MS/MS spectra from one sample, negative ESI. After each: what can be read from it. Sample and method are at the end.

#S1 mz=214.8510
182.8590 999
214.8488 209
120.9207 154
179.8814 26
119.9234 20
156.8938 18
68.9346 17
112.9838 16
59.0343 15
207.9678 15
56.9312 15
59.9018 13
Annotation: Reads as inorganic or metal-containing ion. This scan alone may not settle the call. The spectrum may be mixed. Retention 32.2 min. CE 21.5.

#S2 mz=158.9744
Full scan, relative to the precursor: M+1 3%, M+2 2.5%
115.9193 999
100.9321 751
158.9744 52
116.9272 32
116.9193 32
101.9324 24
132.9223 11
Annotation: Reads as inorganic or metal-containing ion. Retention 32.2 min. CE 21.5.

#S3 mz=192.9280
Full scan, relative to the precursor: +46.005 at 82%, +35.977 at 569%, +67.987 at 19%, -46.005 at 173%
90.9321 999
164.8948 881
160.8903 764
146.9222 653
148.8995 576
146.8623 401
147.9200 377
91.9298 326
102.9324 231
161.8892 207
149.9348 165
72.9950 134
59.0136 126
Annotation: Reads as inorganic or metal-containing ion. Retention 32.2 min. CE 21.5.

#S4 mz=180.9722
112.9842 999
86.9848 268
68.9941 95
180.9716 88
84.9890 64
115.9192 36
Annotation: Reads as inorganic or metal-containing ion. The spectrum may be mixed. Retention 32.2 min. CE 21.5.

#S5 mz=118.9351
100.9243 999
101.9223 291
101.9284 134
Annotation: Reads as inorganic or metal-containing ion. The spectrum may be mixed. Retention 32.2 min. CE 21.5.

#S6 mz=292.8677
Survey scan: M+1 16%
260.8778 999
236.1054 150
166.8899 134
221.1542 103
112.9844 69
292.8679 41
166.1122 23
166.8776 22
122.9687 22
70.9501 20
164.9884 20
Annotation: Reads as inorganic or metal-containing ion. Retention 32.2 min. CE 21.5.

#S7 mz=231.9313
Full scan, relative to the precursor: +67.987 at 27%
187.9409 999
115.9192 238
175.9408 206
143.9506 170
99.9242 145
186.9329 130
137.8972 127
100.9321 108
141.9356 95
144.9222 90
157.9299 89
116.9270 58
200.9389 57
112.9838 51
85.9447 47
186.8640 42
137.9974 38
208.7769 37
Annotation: Reads as inorganic or metal-containing ion. Retention 32.2 min. CE 21.5.

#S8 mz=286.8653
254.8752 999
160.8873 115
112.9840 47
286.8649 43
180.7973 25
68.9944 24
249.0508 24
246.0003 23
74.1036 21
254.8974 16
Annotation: Reads as inorganic or metal-containing ion. This scan alone may not settle the call. Retention 32.2 min. CE 21.5.

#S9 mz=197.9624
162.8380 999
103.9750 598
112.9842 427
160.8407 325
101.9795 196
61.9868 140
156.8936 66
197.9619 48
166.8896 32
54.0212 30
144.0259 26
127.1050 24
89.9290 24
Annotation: Reads as inorganic or metal-containing ion. The spectrum may be mixed. Retention 32.2 min. CE 21.5.

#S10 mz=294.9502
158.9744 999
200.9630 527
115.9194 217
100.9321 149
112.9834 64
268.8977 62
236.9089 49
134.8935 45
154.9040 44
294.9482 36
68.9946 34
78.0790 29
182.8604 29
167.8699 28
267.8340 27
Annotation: Reads as inorganic or metal-containing ion. Retention 32.2 min. CE 21.5.

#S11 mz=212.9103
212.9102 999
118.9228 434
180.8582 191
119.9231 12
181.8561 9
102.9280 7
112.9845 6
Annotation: Reads as inorganic or metal-containing ion. Retention 32.2 min. CE 21.5.

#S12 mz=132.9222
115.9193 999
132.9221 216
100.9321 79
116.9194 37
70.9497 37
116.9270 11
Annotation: Reads as inorganic or metal-containing ion. This scan alone may not settle the call. Retention 32.2 min. CE 21.5.

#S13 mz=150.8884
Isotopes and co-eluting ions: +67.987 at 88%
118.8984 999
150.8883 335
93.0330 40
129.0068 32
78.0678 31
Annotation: Reads as inorganic or metal-containing ion. This scan alone may not settle the call. Retention 32.2 min. CE 21.5.

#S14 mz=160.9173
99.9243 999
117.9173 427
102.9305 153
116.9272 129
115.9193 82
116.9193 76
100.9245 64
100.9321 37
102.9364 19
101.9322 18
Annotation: Reads as inorganic or metal-containing ion. The spectrum may be mixed. Retention 32.2 min. CE 21.5.

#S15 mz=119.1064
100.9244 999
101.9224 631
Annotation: Reads as inorganic or metal-containing ion. This scan alone may not settle the call. The spectrum may be mixed. Retention 32.2 min. CE 21.5.

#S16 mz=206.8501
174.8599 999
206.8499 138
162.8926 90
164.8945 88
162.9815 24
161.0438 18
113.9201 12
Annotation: Reads as inorganic or metal-containing ion. Retention 32.2 min. CE 21.5.

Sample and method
Sample origin: Solanum lycopersicum
MS platform: Thermo Q Exactive Plus Orbitrap
Preparation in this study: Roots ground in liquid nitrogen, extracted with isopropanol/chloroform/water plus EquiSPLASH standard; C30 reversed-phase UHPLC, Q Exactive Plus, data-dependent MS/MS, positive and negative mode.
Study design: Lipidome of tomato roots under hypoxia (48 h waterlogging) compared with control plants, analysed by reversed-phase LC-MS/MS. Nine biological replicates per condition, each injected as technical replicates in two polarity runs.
This injection: method: C30 reversed phase, negative mode; treatment: hypoxia (48 h waterlogging); material: roots; extract: isopropanol/chloroform/methanol lipid extraction; strain: Moneymaker
Title: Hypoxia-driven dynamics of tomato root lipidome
